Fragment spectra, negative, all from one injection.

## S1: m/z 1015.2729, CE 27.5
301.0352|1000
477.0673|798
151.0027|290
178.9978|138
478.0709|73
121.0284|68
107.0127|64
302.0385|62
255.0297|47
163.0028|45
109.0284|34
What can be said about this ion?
Tentative composition C47H51O25-. Class: Flavonoids. Confidence 0.86.
Fragment ions: m/z 301.0352 C15H9O7- | m/z 477.0673 C21H17O13-

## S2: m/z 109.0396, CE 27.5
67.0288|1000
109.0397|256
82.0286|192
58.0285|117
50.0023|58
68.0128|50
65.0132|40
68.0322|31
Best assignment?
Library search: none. Formula: undetermined. Losses from the precursor: HCN to 82.0286, C2H2O to 67.0288.

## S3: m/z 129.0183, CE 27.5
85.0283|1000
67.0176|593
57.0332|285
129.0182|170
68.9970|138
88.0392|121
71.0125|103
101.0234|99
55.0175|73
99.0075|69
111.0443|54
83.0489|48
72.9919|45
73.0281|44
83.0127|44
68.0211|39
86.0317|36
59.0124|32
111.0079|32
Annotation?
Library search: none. Formula: undetermined. Losses from the precursor: CO2 to 85.0283, C2H4O2 to 68.9970.

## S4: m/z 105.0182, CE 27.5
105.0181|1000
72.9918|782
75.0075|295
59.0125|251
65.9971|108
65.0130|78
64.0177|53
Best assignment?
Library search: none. Formula: undetermined. Losses from the precursor: CH2O to 75.0075, CH4O to 72.9918, CH2O2 to 59.0125.

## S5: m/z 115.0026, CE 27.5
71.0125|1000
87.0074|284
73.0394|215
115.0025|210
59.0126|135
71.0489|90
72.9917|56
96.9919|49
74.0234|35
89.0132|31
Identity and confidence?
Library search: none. Formula: undetermined. Losses from the precursor: CO to 87.0074, CO2 to 71.0125.

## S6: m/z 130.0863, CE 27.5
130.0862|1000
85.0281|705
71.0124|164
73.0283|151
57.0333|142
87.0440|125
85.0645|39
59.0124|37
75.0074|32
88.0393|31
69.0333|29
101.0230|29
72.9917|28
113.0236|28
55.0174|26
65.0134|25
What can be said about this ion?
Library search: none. Formula: undetermined. Losses from the precursor: C2H7N to 85.0281, C3H9N to 71.0124.

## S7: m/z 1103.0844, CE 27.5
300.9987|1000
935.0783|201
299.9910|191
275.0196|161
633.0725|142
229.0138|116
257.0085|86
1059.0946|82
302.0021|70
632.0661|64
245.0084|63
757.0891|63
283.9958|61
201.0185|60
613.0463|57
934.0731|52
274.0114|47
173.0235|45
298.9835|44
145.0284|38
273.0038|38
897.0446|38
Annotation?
[M-H]- of C48H32O31; a weak lead is O=C(OC1OC2COC(=O)c3cc(O)c(O)c(O)c3-c3c(cc(O)c(O)c3O)C(=O)OC2C2OC(=O)c3cc(O)c(O)c(O)c3-c3c(cc(O)c(O)c3O)C(=O)OC12)c1cc(O)c(O)c(Oc2c(C(=O)O)cc(O)c(O)c2O)c1 or something close to it. Class: Tannins. Confidence 0.52.
Fragment ions: m/z 275.0196 C13H7O7- | m/z 613.0463 C27H17O17- | m/z 935.0783 C41H27O26- | m/z 1059.0946 C47H31O29- (CO2 lost)

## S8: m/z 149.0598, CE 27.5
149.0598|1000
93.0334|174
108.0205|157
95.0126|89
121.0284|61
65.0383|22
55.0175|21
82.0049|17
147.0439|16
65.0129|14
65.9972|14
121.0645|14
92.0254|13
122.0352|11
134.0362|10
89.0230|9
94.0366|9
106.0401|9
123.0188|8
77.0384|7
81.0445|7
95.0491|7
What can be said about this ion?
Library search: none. Formula: undetermined. Losses from the precursor: C2H4 to 121.0284. Low-mass fragments fit 108.0205 C4H2N3O-, 92.0254 C4H2N3-.

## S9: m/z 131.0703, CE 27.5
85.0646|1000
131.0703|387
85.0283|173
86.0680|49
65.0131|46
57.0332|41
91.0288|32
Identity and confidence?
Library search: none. Formula: undetermined. Losses from the precursor: CH2O2 to 85.0646, C2H6O to 85.0283.

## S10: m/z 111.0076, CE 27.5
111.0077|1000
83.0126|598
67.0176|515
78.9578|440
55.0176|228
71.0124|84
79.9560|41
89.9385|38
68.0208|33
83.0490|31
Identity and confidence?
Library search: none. Formula: undetermined. Losses from the precursor: CO to 83.0126, CO2 to 67.0176.

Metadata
Source given for the study: Carya illinoinensis
Mass spectrometer: Q Exactive
Data set: Reference metabolome of Carya illinoinensis, several tissues, redundant spectra removed
